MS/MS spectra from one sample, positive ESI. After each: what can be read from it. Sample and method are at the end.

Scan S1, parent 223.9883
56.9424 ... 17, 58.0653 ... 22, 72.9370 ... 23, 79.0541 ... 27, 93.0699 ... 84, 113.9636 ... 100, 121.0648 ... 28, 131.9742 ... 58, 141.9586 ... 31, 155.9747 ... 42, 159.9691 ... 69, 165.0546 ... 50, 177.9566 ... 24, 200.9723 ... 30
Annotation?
Likely inorganic or metal-containing ion. Elutes at 8.6 min.

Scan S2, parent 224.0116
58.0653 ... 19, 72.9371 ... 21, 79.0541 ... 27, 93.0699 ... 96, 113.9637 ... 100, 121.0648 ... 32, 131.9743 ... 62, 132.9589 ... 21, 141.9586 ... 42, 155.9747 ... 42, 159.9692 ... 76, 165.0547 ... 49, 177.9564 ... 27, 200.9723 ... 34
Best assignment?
Likely inorganic or metal-containing ion. A better scan would help confirm this. Elutes at 8.6 min.

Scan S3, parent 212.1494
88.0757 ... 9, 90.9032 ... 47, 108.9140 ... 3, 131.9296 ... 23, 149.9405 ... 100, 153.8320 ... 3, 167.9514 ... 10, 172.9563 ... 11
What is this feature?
Likely inorganic or metal-containing ion. Elutes at 8.7 min.

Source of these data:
Organism: Mus musculus
Mass spectrometer: Q Exactive
Extract: 70% methanol
Material: feces
Genotype: heterozygous Baat knockout
Study: BAAT knockout mouse metabolome
